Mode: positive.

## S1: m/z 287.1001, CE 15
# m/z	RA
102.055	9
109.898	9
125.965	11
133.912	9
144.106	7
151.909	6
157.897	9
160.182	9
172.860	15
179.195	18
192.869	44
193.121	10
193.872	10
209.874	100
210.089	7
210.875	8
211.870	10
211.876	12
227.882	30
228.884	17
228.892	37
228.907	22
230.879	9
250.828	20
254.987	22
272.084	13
Low-mass fragments fit 102.055 C4H8NO2+. Retention 27 s.

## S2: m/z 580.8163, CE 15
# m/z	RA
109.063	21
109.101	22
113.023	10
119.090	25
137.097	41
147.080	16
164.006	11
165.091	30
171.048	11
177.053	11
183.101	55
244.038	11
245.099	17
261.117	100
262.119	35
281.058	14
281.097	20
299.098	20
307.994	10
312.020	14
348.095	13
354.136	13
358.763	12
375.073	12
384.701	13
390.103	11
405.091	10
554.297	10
Low-mass fragments fit 137.097 C9H13O+, 109.101 C8H13+. Retention 148 s.

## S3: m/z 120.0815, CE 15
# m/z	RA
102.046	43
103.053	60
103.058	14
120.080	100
Tentative composition C8H10N+. (p = 0.76). Retention 187 s.
Assigned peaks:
  120.080 C8H10N+ (precursor)
  103.053 C8H7+ (NH3 lost)

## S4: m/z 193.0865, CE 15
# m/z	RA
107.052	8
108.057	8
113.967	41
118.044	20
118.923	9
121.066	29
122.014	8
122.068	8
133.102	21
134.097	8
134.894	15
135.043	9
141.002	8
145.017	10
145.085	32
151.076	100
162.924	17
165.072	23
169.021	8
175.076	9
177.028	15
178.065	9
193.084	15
Tentative composition C11H13O3+. Retention 280 s.

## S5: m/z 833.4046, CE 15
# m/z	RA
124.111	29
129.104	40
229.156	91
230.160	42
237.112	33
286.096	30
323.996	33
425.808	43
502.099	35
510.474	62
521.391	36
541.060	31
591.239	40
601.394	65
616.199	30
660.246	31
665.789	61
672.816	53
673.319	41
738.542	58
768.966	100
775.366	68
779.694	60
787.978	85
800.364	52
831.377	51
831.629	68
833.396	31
Low-mass fragments fit 129.104 C6H13N2O+. The spectrum may be mixed. Retention 316 s.

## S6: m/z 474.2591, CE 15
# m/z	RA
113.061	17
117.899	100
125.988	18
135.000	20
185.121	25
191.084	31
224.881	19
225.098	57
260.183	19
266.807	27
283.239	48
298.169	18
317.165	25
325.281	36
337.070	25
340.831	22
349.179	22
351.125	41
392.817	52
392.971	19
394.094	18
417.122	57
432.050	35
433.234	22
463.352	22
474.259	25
Tentative composition C21H42NNaO7P+. This ion alone may not settle the call. Retention 489 s.

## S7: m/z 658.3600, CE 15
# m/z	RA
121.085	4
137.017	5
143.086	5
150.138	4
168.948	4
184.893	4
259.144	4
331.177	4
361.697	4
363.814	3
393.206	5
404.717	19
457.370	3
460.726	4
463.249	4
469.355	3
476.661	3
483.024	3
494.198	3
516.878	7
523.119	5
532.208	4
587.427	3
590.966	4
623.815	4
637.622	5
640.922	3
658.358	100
Low-mass fragments fit 143.086 C11H11+, 121.085 C5H13O3+. The spectrum may be mixed. Retention 516 s.

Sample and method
Mass spectrometer: Waters SYNAPT G2-S
